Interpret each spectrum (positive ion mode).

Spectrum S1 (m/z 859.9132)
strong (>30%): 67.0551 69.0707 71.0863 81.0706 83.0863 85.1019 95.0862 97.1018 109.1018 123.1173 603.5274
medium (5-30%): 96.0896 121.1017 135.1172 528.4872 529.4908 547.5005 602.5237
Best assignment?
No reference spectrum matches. No formula scored well. Low-mass fragments fit 109.1018 C8H13+, 97.1018 C7H13+, 95.0862 C7H11+, 85.1019 C6H13+, 83.0863 C6H11+, 81.0706 C6H9+, 71.0863 C5H11+, 69.0707 C5H9+, 67.0551 C5H7+. The spectrum may be mixed. RT = 1242 s Collision energy 27.5.

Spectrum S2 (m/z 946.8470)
strong (>30%): 90.0920 [C4H12NO+]
medium (5-30%): 73.0656 [C4H9O+] 90.0556 [C3H8NO2+] 140.0685
weak (<5%): 67.0550 70.0660 72.0816 74.0972 88.0763 89.1079 95.0861 96.9627 96.9655 109.1015 116.0711 123.1172 141.0718 293.2113
What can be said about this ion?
Tentative composition C59H112NO7+. This ion alone may not settle the call. (p = 0.53). RT = 1242 s Collision energy 27.5.

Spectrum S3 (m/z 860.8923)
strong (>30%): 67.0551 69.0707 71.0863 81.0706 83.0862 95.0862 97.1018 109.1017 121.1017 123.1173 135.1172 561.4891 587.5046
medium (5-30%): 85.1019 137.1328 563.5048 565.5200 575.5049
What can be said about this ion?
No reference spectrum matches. No formula scored well. Low-mass fragments fit 109.1017 C8H13+, 97.1018 C7H13+, 95.0862 C7H11+, 85.1019 C6H13+, 83.0862 C6H11+, 81.0706 C6H9+, 71.0863 C5H11+, 69.0707 C5H9+, 67.0551 C5H7+. The spectrum may be mixed. RT = 1242 s Collision energy 27.5.

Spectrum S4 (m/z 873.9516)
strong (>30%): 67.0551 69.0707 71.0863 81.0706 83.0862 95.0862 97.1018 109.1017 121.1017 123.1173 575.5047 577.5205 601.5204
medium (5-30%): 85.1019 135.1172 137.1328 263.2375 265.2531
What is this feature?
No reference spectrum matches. No formula scored well. Low-mass fragments fit 109.1017 C8H13+, 97.1018 C7H13+, 95.0862 C7H11+, 85.1019 C6H13+, 83.0862 C6H11+, 81.0706 C6H9+, 71.0863 C5H11+, 69.0707 C5H9+, 67.0551 C5H7+. RT = 1244 s Collision energy 27.5.

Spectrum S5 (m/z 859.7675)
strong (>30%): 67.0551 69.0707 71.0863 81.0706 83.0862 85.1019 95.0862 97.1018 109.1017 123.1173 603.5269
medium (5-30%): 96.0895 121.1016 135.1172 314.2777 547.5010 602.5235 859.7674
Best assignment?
Tentative composition C55H101O6+. RT = 1244 s Collision energy 27.5.

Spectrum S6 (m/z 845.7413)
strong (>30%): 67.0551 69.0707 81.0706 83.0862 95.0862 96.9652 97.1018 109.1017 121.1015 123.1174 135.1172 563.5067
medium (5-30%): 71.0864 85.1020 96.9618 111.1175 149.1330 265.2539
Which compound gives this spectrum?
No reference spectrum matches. No formula scored well. Low-mass fragments fit 111.1175 C8H15+, 109.1017 C8H13+, 97.1018 C7H13+, 95.0862 C7H11+, 85.1020 C6H13+, 83.0862 C6H11+, 81.0706 C6H9+, 71.0864 C5H11+, 69.0707 C5H9+, 67.0551 C5H7+. RT = 1244 s Collision energy 27.5.

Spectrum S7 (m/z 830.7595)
strong (>30%): 67.0551 [C5H7+] 81.0706 [C6H9+] 83.0863 [C6H11+] 95.0862 [C7H11+] 573.4891 [C37H65O4+]
medium (5-30%): 69.0707 [C5H9+] 71.0863 [C5H11+] 93.0705 [C7H9+] 97.1018 [C7H13+] 107.0861 [C8H11+] 109.1018 [C8H13+] 121.1017 123.1173 135.1172 237.2217 [C16H29O+] 240.2691 [C16H34N+] 263.2375 [C18H31O+] 547.4733 [C35H63O4+]
Annotation?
Tentative composition C53H100NO5+. RT = 1244 s Collision energy 27.5.

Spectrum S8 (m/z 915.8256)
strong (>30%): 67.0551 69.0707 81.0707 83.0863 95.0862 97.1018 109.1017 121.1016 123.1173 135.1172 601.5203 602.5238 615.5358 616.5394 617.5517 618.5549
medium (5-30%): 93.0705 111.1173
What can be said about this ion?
Tentative composition C58H108NO6+. RT = 1247 s Collision energy 27.5.

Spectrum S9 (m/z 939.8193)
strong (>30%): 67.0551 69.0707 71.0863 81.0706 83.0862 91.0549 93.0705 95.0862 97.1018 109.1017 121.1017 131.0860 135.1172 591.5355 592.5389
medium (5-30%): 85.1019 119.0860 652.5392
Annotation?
Tentative composition C60H108NO6+. RT = 1247 s Collision energy 27.5.

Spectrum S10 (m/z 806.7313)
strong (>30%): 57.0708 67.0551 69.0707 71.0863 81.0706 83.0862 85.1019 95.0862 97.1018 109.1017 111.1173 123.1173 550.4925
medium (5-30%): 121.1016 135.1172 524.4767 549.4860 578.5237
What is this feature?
Tentative composition C51H97O6+. RT = 1248 s Collision energy 27.5.

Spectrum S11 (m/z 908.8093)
strong (>30%): 71.0864 [C5H11+] 85.1019 [C6H13+]
medium (5-30%): 67.0551 [C5H7+] 69.0707 [C5H9+] 81.0706 [C6H9+] 83.0863 [C6H11+] 95.0862 [C7H11+] 97.1018 [C7H13+] 99.0811 [C6H11O+] 99.1175 [C7H15+] 107.0861 [C8H11+] 109.1018 [C8H13+] 119.0861 [C9H11+] 121.1017 135.1172 313.2538 [C22H33O+] 561.5257 [C37H69O3+] 649.5208
Identity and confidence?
C59H106NO5+; most likely C59H102O5 as [M+NH4]+. No structure assigned. Likely class: Glycerolipids. This scan alone may not settle the call. (p = 0.92). RT = 1250 s Collision energy 27.5.

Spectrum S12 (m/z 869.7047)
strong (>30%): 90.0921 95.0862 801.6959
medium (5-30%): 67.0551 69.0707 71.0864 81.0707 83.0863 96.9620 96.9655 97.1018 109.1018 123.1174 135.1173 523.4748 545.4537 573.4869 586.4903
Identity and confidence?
Tentative composition C53H98KO6+. This ion alone may not settle the call. RT = 1250 s Collision energy 27.5.

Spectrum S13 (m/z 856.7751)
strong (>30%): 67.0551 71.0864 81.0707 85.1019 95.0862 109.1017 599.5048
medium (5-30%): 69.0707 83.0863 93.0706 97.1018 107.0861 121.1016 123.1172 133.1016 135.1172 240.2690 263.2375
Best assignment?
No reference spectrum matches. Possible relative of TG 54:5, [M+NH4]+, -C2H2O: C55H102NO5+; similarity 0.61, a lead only. No formula scored well. Low-mass fragments fit 133.1016 C10H13+, 109.1017 C8H13+, 107.0861 C8H11+, 97.1018 C7H13+, 95.0862 C7H11+, 93.0706 C7H9+, 85.1019 C6H13+, 83.0863 C6H11+, 81.0707 C6H9+, 71.0864 C5H11+, 69.0707 C5H9+, 67.0551 C5H7+. RT = 1252 s Collision energy 27.5.

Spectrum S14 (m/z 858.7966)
strong (>30%): 67.0551 [C5H7+] 69.0707 [C5H9+] 71.0864 [C5H11+] 81.0706 [C6H9+] 83.0863 [C6H11+] 85.1019 [C6H13+] 95.0862 [C7H11+] 97.1018 [C7H13+] 109.1017 [C8H13+] 111.1174 [C8H15+] 123.1173
medium (5-30%): 121.1017 135.1172 313.2741 528.4870 546.4979 601.5168 602.5239
What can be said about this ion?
Tentative composition C55H104NO5+. (p = 0.69). RT = 1253 s Collision energy 27.5.

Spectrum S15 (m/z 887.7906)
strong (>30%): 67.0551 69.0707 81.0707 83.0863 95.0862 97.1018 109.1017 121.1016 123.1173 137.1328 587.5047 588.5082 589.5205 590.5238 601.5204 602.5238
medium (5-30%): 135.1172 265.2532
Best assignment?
Tentative composition C56H104NO6+. RT = 1254 s Collision energy 27.5.

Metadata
Source: Homo sapiens
MS platform: Thermo Q Exactive Orbitrap
Preparation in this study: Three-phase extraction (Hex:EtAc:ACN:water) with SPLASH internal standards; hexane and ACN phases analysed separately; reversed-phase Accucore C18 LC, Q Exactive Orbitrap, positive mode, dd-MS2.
Sample: clinical group: healthy; material: adipose tissue; extract: hexane phase (neutral lipids); sample source: Abdominal WAT; extraction phase: HEX
Dataset: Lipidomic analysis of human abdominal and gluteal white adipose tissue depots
